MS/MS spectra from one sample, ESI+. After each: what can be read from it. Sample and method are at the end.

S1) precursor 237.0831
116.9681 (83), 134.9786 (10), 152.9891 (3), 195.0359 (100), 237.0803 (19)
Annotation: Likely calcium adduct ion: CaC8H21O3S+. Retention 2186 s.

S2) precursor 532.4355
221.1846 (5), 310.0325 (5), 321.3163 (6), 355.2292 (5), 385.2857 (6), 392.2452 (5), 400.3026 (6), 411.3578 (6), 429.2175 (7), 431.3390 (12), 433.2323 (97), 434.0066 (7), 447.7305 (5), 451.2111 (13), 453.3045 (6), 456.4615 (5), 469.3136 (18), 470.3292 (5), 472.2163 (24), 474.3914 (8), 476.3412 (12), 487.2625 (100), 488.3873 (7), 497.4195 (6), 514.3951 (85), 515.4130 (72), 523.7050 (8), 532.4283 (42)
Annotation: Best ion formula, uncertain: C33H58NO4+. This scan alone may not settle the call. Some main peaks are unassigned, so the spectrum may be mixed. Retention 2269 s.

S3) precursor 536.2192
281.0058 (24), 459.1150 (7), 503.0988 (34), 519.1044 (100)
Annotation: Likely siloxane background ion. This scan alone may not settle the call. Retention 2089 s.

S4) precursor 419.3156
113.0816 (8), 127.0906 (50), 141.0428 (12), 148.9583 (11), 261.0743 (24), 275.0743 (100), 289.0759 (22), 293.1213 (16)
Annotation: The ion is C26H43O4+. This scan alone may not settle the call. Some main peaks are unassigned, so the spectrum may be mixed. Retention 2172 s.

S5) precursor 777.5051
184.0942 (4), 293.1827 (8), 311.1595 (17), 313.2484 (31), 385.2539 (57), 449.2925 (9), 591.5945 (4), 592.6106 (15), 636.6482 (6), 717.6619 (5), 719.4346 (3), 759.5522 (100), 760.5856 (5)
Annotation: Best ion formula, uncertain: C44H74O9P+. This scan alone may not settle the call. Some main peaks are unassigned, so the spectrum may be mixed. Retention 2261 s.

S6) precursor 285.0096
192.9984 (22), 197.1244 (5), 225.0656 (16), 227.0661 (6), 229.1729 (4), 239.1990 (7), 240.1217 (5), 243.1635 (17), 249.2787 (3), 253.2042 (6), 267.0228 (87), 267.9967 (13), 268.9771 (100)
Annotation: Likely inorganic or metal-containing ion. This scan alone may not settle the call. Retention 2111 s.

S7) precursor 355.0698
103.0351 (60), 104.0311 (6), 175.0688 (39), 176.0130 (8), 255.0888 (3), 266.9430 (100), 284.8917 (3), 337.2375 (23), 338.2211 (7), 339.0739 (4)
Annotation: Likely siloxane background ion. This scan alone may not settle the call. Retention 2083 s.

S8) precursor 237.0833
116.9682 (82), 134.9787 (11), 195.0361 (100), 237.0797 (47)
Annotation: Likely calcium adduct ion: CaC8H21O3S+. Retention 2123 s.

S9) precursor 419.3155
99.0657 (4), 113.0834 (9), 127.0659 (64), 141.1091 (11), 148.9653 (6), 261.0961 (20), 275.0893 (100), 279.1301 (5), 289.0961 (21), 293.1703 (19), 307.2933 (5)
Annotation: Best ion formula, uncertain: C26H43O4+. This scan alone may not settle the call. Some main peaks are unassigned, so the spectrum may be mixed. Retention 2108 s.

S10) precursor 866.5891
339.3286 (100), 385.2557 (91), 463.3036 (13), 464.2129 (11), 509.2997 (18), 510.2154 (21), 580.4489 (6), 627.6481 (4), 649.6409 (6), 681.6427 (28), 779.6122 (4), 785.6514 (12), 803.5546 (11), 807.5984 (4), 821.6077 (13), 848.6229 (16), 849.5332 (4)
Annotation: Best ion formula, uncertain: C48H85NO10P+. This scan alone may not settle the call. Retention 2271 s.

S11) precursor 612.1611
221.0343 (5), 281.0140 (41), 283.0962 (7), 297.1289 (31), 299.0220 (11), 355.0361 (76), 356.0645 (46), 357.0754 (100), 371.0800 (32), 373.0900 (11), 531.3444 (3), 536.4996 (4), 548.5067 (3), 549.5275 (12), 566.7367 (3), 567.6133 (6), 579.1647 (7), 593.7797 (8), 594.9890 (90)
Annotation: Likely siloxane background ion. This scan alone may not settle the call. Retention 2190 s.

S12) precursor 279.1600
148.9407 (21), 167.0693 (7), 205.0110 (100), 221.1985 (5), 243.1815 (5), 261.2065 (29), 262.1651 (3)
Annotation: Best ion formula, uncertain: C16H23O4+. This scan alone may not settle the call. Some main peaks are unassigned, so the spectrum may be mixed. Retention 2186 s.

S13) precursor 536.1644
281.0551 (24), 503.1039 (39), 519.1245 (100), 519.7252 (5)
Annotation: Likely siloxane background ion. This scan alone may not settle the call. Retention 2237 s.

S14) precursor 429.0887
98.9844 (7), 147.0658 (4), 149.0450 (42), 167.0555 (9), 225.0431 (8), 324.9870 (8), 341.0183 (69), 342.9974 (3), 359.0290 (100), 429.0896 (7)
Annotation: Likely siloxane background ion. Retention 2145 s.

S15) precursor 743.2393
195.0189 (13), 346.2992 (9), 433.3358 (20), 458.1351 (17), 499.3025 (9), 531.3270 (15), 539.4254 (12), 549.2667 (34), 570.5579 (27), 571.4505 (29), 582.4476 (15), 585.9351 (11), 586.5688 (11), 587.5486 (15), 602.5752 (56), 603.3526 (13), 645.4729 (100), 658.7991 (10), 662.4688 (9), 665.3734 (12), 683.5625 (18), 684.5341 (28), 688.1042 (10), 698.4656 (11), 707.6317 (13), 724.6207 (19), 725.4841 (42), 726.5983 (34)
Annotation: Best ion formula, uncertain: C33H43O19+. Some main peaks are unassigned, so the spectrum may be mixed. Retention 2132 s.

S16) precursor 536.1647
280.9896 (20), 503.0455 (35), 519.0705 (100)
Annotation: Likely siloxane background ion. This scan alone may not settle the call. Retention 2155 s.

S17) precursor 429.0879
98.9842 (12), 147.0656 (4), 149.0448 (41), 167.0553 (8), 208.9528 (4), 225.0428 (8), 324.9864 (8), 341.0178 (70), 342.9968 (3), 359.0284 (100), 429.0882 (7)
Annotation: Likely siloxane background ion. Retention 2080 s.

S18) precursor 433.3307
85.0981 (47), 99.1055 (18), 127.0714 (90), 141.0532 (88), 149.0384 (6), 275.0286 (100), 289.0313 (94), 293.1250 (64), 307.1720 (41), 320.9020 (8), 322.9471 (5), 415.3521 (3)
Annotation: Best ion formula, uncertain: C27H45O4+. This ion alone may not settle the call. Some main peaks are unassigned, so the spectrum may be mixed. Retention 2272 s.

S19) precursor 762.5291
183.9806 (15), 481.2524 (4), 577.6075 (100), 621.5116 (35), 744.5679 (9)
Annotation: Best ion formula, uncertain: C40H77NO10P+. This scan alone may not settle the call. Some main peaks are unassigned, so the spectrum may be mixed. Retention 2164 s.

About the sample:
Organism or sample type: Mus musculus
MS platform: LTQ Orbitrap Velos
Preparation in this study: MPLEx chloroform/methanol extraction of homogenized lung; lipid (organic) phase analyzed by LC-MS/MS on LTQ Orbitrap Velos, positive mode.
Material: lung
Method: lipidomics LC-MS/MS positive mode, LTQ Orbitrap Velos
Time: 4 days
Project: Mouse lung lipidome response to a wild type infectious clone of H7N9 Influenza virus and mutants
Tags: omics, lipidomics, H7N9
